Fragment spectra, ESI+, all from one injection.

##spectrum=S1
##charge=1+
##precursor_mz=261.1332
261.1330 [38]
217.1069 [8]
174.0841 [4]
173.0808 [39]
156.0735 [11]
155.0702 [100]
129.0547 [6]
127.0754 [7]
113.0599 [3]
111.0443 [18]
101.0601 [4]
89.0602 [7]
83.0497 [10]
Probably not a sample metabolite as such: magnesium adduct ion, MgC12H19N3O2+. Retention time: 2.7 min.

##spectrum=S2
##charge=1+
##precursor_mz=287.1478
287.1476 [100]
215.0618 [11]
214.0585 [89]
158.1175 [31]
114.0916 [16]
Tentative composition C13H20N4NaO2+. Another ion of the same compound would help confirm this. Retention time: 2.7 min.
Peak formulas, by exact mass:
287.1476: C13H20N4NaO2+ (precursor)
214.0585: C9H9N3NaO2+ (C4H11N lost)
158.1175: C8H16NO2+ (C5H4N3Na lost)
114.0916: C6H12NO+ (C7H8N3NaO lost)

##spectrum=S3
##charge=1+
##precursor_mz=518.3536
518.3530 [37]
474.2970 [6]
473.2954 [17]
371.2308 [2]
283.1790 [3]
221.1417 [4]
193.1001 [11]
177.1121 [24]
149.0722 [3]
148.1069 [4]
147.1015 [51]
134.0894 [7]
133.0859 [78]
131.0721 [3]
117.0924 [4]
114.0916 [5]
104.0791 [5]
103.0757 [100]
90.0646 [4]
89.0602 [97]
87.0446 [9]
Precursor loses C2H7N to 473.2954. Small ions: 89.0602 C4H9O2+, 87.0446 C4H7O2+. Possible markers: 89.0602 (polyethylene glycol unit). Retention time: 2.7 min.

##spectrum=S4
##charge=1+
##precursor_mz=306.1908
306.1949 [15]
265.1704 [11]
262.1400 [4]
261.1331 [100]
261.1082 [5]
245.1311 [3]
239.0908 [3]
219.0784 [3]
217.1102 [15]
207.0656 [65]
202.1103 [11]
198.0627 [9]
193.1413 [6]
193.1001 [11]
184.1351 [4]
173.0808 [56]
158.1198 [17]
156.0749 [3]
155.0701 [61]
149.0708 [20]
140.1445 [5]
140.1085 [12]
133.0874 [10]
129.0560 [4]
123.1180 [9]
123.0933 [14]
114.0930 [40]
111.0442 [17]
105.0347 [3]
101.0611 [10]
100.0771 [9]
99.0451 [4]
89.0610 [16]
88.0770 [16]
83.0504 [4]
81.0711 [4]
Precursor loses C2H7N to 261.1331. Small ions: 158.1198 C8H16NO2+, 123.1180 C9H15+, 123.0933 C7H11N2+, 89.0610 C4H9O2+, 88.0770 C4H10NO+. Possible markers: 89.0610 (polyethylene glycol unit). Retention time: 2.7 min.

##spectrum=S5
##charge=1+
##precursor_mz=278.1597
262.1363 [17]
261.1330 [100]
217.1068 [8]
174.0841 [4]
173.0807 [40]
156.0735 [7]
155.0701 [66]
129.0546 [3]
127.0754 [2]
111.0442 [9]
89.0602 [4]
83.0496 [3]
[M+NH4]+ of C12H20O6; best candidate, uncertain: 1,4,7,10-tetraoxacyclohexadecane-11,16-dione, O=C1CCCCC(=O)OCCOCCOCCO1. Retention time: 2.7 min.
Candidates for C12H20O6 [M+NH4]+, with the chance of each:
1,4,7,10-tetraoxacyclohexadecane-11,16-dione, O=C1CCCCC(=O)OCCOCCOCCO1 (0.61)
other (0.39)
Peak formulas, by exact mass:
261.1330: C12H21O6+ (NH3 lost)
217.1068: C10H17O5+ (C2H7NO lost)
111.0442: C6H7O2+ (C6H17NO4 lost)
89.0602: C4H9O2+ (C8H15NO4 lost)

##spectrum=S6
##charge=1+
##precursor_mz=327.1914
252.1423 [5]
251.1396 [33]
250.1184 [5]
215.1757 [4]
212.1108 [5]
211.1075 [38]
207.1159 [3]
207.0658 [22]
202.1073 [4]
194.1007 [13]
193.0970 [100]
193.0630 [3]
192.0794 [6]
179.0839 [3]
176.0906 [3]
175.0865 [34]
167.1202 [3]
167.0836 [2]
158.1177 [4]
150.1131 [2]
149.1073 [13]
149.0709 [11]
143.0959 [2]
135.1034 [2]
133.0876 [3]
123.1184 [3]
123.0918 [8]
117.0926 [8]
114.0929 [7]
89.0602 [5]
Small ions: 89.0602 C4H9O2+. Tentative formulas, best first: C16H27N2O5+ (87% of fragment height). Retention time: 2.7 min.

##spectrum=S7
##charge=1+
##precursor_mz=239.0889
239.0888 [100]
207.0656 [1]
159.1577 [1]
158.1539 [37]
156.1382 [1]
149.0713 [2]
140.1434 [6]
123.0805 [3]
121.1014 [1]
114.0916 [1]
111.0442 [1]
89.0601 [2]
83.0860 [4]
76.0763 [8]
Small ions: 83.0860 C6H11+, 76.0763 C3H10NO+. Retention time: 2.7 min.

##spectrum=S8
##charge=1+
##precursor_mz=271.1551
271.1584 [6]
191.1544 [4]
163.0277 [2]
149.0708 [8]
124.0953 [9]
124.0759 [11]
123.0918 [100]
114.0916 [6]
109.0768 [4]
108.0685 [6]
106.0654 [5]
Likely formula C15H18N4O ([M+H]+, ion C15H19N4O+). A better scan would help confirm this. Retention time: 2.7 min.
Candidates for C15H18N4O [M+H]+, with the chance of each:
1,3-bis(3-amino-4-methylphenyl)urea, Cc1ccc(NC(=O)Nc2ccc(C)c(N)c2)cc1N (0.12)
1,3-bis(5-amino-2-methylphenyl)urea, Cc1ccc(N)cc1NC(=O)Nc1cc(N)ccc1C (0.10)
other (0.78)
Peak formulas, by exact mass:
271.1584: C15H19N4O+ (precursor)
149.0708: C8H9N2O+ (C7H10N2 lost)
124.0759: C7H10NO+ (C8H9N3 lost)
123.0918: C7H11N2+ (C8H8N2O lost)
114.0916: C6H12NO+ (C9H7N3 lost)
106.0654: C7H8N+ (C8H11N3O lost)

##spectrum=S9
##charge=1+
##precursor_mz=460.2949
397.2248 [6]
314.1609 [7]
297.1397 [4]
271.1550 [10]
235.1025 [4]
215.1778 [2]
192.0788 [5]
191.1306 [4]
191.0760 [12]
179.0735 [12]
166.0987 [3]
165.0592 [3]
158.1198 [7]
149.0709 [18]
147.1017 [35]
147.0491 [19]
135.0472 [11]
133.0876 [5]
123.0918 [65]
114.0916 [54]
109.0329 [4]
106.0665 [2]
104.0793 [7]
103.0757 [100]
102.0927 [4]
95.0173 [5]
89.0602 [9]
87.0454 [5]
Small ions: 158.1198 C8H16NO2+, 89.0602 C4H9O2+. Retention time: 2.7 min.

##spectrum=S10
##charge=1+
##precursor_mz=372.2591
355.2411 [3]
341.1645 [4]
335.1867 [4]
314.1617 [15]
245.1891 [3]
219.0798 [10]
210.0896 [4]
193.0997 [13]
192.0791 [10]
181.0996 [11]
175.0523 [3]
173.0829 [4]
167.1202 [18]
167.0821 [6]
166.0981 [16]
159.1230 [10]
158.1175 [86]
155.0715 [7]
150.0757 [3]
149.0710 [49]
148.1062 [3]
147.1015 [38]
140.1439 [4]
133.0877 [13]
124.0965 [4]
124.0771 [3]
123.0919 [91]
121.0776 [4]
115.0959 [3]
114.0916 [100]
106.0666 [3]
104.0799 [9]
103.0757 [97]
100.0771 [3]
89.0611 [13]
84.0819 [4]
Tentative composition C16H38NO8+. Retention time: 2.7 min.
Peak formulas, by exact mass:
158.1175: C8H16NO2+
147.1015: C7H15O3+
133.0877: C6H13O3+
103.0757: C5H11O2+
89.0611: C4H9O2+

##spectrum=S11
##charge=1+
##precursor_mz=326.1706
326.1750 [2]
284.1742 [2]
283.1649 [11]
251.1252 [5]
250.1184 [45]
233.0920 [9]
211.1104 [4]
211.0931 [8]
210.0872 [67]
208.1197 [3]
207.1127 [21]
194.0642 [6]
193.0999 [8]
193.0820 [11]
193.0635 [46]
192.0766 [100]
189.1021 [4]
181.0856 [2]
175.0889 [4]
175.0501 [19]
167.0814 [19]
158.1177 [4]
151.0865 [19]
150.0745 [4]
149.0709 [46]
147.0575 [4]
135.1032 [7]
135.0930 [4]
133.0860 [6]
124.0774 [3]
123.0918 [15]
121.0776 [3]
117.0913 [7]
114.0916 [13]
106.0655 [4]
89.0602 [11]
Tentative composition C15H24N3O5+. Retention time: 2.8 min.
Peak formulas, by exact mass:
326.1750: C15H24N3O5+ (precursor)
283.1649: C14H23N2O4+ (HNCO lost)
250.1184: C12H16N3O3+ (C3H8O2 lost)
233.0920: C12H13N2O3+ (C3H11NO2 lost)
210.0872: C9H12N3O3+ (C6H12O2 lost)
207.1127: C11H15N2O2+ (C4H9NO3 lost)
193.0999: C10H13N2O2+ (C5H11NO3 lost)
192.0766: C9H10N3O2+ (C6H14O3 lost)
189.1021: C11H13N2O+ (C4H11NO4 lost)
175.0501: C9H7N2O2+ (C6H17NO3 lost)
167.0814: C8H11N2O2+ (C7H13NO3 lost)
158.1177: C8H16NO2+ (C7H8N2O3 lost)
151.0865: C8H11N2O+ (C7H13NO4 lost)
149.0709: C8H9N2O+ (C7H15NO4 lost)
135.1032: C6H15O3+ (C9H9N3O2 lost)
135.0930: C8H11N2+ (C7H13NO5 lost)
133.0860: C6H13O3+ (C9H11N3O2 lost)
123.0918: C7H11N2+
117.0913: C6H13O2+
114.0916: C6H12NO+
106.0655: C7H8N+
89.0602: C4H9O2+

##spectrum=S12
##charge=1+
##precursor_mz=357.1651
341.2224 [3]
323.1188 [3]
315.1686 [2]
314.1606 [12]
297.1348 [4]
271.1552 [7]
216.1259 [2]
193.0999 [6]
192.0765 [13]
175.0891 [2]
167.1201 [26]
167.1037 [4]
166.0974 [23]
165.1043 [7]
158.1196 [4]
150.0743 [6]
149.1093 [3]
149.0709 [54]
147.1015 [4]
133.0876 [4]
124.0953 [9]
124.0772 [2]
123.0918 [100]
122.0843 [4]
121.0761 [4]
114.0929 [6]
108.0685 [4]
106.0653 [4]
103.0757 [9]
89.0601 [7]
Tentative composition C17H21N6O3+. Retention time: 2.8 min.
Peak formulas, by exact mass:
314.1606: C16H20N5O2+ (HNCO lost)
297.1348: C16H17N4O2+ (CH4N2O lost)
192.0765: C9H10N3O2+ (C8H11N3O lost)
167.1201: C9H15N2O+ (C8H6N4O2 lost)
166.0974: C8H12N3O+ (C9H9N3O2 lost)
165.1043: C9H13N2O+ (C8H8N4O2 lost)
149.0709: C8H9N2O+
123.0918: C7H11N2+
121.0761: C7H9N2+
114.0929: C6H12NO+
106.0653: C7H8N+
103.0757: C5H11O2+

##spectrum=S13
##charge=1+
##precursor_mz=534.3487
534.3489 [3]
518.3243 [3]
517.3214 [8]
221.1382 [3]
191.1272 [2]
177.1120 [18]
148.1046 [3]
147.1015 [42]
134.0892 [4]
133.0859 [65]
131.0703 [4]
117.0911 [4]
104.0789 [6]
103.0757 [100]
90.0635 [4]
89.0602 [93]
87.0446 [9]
[M+NH4]+ of C23H48O12, probably COCCOCCOCCOCCOCCOCCOCCOCCOCCOCCOCCO. Class: Organooxygen compounds. Retention time: 2.8 min.
Candidates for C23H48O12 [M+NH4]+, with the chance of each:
COCCOCCOCCOCCOCCOCCOCCOCCOCCOCCOCCO (0.77)
other (0.23)
Peak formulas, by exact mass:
534.3489: C23H52NO12+ (precursor)
517.3214: C23H49O12+ (NH3 lost)
177.1120: C8H17O4+
147.1015: C7H15O3+ (piece *CCOCCOCCOC)
133.0859: C6H13O3+
103.0757: C5H11O2+ (piece *CCOCCOC)
89.0602: C4H9O2+
87.0446: C4H7O2+

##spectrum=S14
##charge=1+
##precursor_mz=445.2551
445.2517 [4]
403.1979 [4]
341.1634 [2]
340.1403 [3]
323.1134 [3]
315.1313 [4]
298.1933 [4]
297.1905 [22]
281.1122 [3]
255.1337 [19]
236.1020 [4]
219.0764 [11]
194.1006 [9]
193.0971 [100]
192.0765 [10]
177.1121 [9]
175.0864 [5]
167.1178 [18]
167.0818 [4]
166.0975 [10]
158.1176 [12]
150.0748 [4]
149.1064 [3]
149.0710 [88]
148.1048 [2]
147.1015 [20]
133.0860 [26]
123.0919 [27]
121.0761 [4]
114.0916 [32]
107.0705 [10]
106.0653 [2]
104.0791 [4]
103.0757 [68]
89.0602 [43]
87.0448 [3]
Small ions: 107.0705 C4H11O3+, 89.0602 C4H9O2+. Possible markers: 89.0602 (polyethylene glycol unit). Tentative formulas, best first: C21H37N2O8+ (95% of fragment height). Retention time: 2.8 min.

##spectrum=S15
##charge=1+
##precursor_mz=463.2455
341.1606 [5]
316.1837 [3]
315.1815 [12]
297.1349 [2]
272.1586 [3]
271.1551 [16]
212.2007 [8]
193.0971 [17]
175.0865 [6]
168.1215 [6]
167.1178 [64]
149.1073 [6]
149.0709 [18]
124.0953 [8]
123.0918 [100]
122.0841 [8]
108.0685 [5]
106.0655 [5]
Likely formula C25H30N6O3 ([M+H]+, ion C25H31N6O3+). Retention time: 2.8 min.
Peak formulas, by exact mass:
341.1606: C18H21N4O3+ (C7H10N2 lost)
315.1815: C17H23N4O2+ (C8H8N2O lost)
193.0971: C10H13N2O2+
175.0865: C10H11N2O+
167.1178: C9H15N2O+
149.1073: C9H13N2+
149.0709: C8H9N2O+
123.0918: C7H11N2+
106.0655: C7H8N+

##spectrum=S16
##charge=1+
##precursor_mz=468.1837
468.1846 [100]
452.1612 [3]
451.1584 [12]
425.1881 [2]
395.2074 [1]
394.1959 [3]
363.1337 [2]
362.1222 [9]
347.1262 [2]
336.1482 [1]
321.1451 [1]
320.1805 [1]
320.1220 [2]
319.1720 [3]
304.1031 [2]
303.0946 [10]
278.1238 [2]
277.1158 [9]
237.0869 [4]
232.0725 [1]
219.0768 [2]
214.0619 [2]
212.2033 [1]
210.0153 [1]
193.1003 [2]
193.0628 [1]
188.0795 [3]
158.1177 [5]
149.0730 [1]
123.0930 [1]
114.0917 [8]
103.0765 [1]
Precursor loses NH3 to 451.1584. Small ions: 123.0930 C7H11N2+. Tentative formulas, best first: C21H30N3O7S+ (96% of fragment height). Retention time: 2.8 min.

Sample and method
Organism or sample type: Homo sapiens
MS platform: Q Exactive
Study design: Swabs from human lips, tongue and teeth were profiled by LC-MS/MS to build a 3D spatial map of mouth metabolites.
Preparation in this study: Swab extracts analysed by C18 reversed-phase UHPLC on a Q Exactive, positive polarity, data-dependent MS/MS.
Material: mouth swab
Method: C18 RP-UHPLC, Q Exactive, positive mode
Dataset: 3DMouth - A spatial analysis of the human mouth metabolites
